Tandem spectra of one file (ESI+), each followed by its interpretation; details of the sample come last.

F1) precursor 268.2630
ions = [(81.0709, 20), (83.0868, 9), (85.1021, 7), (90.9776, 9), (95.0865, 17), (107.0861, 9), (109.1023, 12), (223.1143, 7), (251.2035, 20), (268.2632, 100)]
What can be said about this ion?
Peaks explained: 109.1023 C8H13+, 107.0861 C8H11+, 95.0865 C7H11+, 85.1021 C6H13+, 83.0868 C6H11+, 81.0709 C6H9+. Best ion formula, uncertain: C17H34NO+. Retention 293 s.

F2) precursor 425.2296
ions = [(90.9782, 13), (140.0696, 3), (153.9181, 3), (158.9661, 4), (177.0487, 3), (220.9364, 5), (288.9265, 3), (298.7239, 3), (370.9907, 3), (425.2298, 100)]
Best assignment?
Best ion formula, uncertain: C24H34NaO5+. This ion alone may not settle the call. Retention 296 s.

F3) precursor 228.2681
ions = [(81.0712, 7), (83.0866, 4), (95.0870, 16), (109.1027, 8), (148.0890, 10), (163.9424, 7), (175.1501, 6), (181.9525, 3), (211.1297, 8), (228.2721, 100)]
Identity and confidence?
No formula scored well. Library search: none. Retention 296 s.

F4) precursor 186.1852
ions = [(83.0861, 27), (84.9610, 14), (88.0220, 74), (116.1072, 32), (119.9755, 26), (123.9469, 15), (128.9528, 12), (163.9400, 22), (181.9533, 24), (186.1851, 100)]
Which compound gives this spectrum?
Main product ions: 116.1072 C6H14NO+, 83.0861 C6H11+. Best ion formula, uncertain: C11H24NO+. Much of the strong signal is not assigned to this ion. Retention 296 s.

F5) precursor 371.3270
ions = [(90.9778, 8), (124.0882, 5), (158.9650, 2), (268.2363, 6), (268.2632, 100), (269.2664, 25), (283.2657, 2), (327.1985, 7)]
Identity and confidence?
Best ion formula, uncertain: C21H43N2O3+. A better scan would help confirm this. Retention 296 s.

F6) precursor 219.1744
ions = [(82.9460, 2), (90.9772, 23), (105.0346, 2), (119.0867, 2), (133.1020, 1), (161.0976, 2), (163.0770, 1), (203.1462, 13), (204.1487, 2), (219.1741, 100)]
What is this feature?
Ion formula C15H23O+; adduct and structure open. A better scan would help confirm this. Retention 297 s.

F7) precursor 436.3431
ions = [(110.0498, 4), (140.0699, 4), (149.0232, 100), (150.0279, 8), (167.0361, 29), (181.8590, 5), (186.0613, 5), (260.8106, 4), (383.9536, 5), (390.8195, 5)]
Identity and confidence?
Ion formula C26H46NO4+; adduct and structure open. Likely class: Benzene and substituted derivatives. A better scan would help confirm this. Retention 297 s.
Ranked candidates for C26H42O4 [M+NH4]+: 0.26 Dinonyl phthalate, CCCCCCCCCOC(=O)c1ccccc1C(=O)OCCCCCCCCC; 0.08 2-octadecoxycarbonylbenzoic acid, CCCCCCCCCCCCCCCCCCOC(=O)c1ccccc1C(=O)O; 0.05 Octyl decyl phthalate, CCCCCCCCCCOC(=O)c1ccccc1C(=O)OCCCCCCCC; 0.03 2-(11-methylheptadecoxycarbonyl)benzoic acid, CCCCCCC(C)CCCCCCCCCCOC(=O)c1ccccc1C(=O)O; 0.03 Di(2,6-dimethyl-4-heptyl) phthalate, CC(C)CC(CC(C)C)OC(=O)c1ccccc1C(=O)OC(CC(C)C)CC(C)C; 0.55 none of these

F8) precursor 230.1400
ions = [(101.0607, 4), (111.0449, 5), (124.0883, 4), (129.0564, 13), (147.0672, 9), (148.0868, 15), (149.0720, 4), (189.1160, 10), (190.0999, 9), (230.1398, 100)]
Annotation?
Best ion formula, uncertain: C12H16N5+. Retention 299 s.

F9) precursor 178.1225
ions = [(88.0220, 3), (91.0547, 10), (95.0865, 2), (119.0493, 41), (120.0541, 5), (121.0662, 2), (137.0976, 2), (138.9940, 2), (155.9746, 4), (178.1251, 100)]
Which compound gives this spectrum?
Precursor loses C3H9N to 119.0493. By mass alone: 91.0547 C7H7+. Ranked ion formulas (unconfirmed): C11H16NO+, score 0.45. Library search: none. Retention 300 s.

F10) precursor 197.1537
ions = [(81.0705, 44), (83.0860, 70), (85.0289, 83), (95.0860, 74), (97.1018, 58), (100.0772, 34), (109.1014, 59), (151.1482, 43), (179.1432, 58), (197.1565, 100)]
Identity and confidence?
Precursor loses H2O to 179.1432, CH2O2 to 151.1482. By mass alone: 109.1014 C8H13+, 97.1018 C7H13+, 95.0860 C7H11+, 85.0289 C4H5O2+, 83.0860 C6H11+. No formula scored well. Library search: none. Retention 301 s.

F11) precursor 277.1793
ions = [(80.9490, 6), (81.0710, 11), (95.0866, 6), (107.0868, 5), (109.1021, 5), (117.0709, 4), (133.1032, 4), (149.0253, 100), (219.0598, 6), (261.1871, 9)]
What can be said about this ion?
Ion formula C17H25O3+; adduct and structure open. A better scan would help confirm this. Much of the strong signal is not assigned to this ion. Retention 303 s.

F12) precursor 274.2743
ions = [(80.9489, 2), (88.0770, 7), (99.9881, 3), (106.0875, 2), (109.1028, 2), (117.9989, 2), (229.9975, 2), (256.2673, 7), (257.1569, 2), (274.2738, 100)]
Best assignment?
Ion formula C16H36NO2+; adduct and structure open. Retention 304 s.

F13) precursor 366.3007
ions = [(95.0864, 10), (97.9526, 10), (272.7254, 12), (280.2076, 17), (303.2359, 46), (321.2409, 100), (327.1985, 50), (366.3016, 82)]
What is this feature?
Best ion formula, uncertain: C22H40NO3+. A better scan would help confirm this. Retention 304 s.

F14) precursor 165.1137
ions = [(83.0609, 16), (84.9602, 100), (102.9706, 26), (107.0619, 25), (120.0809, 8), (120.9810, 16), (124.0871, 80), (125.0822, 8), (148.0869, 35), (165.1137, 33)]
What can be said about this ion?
Precursor loses NH3 to 148.0869. Main product ions: 148.0869 C8H10N3+, 124.0871 C6H10N3+. Best ion formula, uncertain: C8H13N4+. Much of the strong signal is not assigned to this ion. Retention 305 s.

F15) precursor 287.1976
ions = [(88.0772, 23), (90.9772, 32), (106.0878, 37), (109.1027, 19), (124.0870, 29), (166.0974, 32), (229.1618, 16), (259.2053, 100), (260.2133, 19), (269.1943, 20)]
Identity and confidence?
By mass alone: 124.0870 C6H10N3+. No formula scored well. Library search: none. Retention 306 s.

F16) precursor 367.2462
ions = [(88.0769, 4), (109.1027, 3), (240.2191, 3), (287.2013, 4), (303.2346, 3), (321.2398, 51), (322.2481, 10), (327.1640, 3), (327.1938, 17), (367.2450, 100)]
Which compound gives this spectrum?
Best ion formula, uncertain: C19H36NaO5+. A better scan would help confirm this. Retention 306 s.

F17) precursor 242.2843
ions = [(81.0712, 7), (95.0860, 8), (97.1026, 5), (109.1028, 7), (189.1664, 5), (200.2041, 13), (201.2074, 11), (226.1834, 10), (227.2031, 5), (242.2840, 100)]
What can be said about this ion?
Best ion formula, uncertain: C16H36N+. A better scan would help confirm this. Retention 306 s.

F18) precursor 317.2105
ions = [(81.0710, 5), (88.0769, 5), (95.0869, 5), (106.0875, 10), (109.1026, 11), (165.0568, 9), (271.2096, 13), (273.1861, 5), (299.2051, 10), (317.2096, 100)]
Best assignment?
No formula scored well. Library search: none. Retention 307 s.

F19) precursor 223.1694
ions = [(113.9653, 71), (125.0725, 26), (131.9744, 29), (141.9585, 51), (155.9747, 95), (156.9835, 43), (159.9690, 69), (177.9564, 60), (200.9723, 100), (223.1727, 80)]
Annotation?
No formula scored well. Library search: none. Retention 308 s.

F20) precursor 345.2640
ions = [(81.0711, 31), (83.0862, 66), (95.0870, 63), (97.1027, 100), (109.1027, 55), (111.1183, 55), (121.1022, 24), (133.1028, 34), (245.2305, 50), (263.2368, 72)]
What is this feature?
Ion formula C19H37O5+; adduct and structure open. A better scan would help confirm this. Retention 308 s.

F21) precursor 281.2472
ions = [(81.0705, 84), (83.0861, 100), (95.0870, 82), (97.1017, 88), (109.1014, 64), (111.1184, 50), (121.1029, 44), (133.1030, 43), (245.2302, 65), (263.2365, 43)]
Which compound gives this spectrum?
Ion formula C18H33O2+; adduct and structure open. A better scan would help confirm this. Retention 308 s.

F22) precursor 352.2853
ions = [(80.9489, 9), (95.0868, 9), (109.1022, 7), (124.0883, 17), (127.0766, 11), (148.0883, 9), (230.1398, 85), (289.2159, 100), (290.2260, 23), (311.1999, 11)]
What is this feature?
By mass alone: 109.1022 C8H13+. No formula scored well. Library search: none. Retention 308 s.

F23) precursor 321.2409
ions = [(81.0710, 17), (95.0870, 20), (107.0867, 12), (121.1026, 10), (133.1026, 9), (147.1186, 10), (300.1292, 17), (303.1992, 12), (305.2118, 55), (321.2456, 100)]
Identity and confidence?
Best ion formula, uncertain: C20H33O3+. A better scan would help confirm this. Retention 309 s.

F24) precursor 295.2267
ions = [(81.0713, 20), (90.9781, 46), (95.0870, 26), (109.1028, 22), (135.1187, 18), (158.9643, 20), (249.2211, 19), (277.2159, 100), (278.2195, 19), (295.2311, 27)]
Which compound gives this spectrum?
Ion formula C18H31O3+; adduct and structure open. Much of the strong signal is not assigned to this ion. Retention 309 s.

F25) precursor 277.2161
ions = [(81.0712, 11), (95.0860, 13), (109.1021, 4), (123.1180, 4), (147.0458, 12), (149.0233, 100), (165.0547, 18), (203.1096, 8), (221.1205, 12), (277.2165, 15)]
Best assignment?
Ion formula C18H29O2+; adduct and structure open. A better scan would help confirm this. Much of the strong signal is not assigned to this ion. Retention 309 s.

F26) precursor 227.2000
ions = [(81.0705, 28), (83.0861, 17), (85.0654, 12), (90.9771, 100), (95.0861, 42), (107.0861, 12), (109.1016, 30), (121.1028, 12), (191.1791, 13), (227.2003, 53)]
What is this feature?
Precursor loses 2 H2O to 191.1791. Fragment formulas: 109.1016 C8H13+, 95.0861 C7H11+, 83.0861 C6H11+, 81.0705 C6H9+. Ion C14H27O2+, likely [M+H]+ of C14H26O2; structure open. Retention 310 s.

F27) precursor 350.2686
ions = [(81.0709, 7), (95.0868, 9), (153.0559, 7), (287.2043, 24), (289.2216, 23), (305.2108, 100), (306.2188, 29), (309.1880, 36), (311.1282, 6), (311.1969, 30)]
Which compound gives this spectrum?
Ion formula C21H36NO3+; adduct and structure open. A better scan would help confirm this. Retention 310 s.

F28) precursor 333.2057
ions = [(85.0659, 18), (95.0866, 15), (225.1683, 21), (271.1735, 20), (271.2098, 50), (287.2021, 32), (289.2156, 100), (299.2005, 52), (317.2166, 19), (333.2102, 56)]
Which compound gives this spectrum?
Precursor loses CH2O2 to 287.2021. By mass alone: 95.0866 C7H11+. No formula scored well. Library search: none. Retention 310 s.

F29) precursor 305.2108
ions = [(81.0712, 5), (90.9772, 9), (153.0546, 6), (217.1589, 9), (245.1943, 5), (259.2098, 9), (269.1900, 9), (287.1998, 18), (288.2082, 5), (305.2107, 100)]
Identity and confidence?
Precursor loses 2 H2O to 269.1900. Fragments: 217.1589 C15H21O+, 153.0546 C8H9O3+, 81.0712 C6H9+. Ion formula C19H29O3+; adduct and structure open. Retention 311 s.

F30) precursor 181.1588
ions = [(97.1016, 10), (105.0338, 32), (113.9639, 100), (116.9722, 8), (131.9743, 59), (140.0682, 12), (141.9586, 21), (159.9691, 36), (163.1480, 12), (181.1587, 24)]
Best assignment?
Precursor loses H2O to 163.1480. Ion formula C12H21O+; adduct and structure open. A better scan would help confirm this. Much of the strong signal is not assigned to this ion. Retention 311 s.

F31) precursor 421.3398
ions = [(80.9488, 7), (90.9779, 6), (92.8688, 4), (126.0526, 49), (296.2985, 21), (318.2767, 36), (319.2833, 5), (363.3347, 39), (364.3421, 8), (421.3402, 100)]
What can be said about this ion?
Ion formula C23H46N2NaO3+; adduct and structure open. This ion alone may not settle the call. Retention 311 s.

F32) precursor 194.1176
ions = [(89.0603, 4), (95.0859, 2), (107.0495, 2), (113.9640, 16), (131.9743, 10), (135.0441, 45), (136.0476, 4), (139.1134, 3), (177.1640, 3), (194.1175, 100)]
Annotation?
Precursor loses C3H9N to 135.0441. Ion formula C11H16NO2+; adduct and structure open. A better scan would help confirm this. Retention 311 s.

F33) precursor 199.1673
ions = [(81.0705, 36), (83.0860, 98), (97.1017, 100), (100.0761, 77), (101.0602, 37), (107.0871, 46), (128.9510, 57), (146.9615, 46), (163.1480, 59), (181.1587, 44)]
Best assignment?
Precursor loses H2O to 181.1587, 2 H2O to 163.1480. No formula scored well. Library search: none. Retention 313 s.

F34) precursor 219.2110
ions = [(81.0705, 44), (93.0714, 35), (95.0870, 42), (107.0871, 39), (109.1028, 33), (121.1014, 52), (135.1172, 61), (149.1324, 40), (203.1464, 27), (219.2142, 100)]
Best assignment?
By mass alone: 135.1172 C10H15+, 121.1014 C9H13+, 81.0705 C6H9+. Ranked ion formulas (unconfirmed): C16H27+, score 0.22. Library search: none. Retention 313 s.

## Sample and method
Listed for the study as a whole: Homo sapiens, environmental samples
Instrument: Orbitrap (Q-Exactive)
Preparation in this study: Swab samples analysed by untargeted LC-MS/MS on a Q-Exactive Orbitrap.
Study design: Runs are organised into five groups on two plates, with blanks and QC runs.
This injection: material: swab
Repository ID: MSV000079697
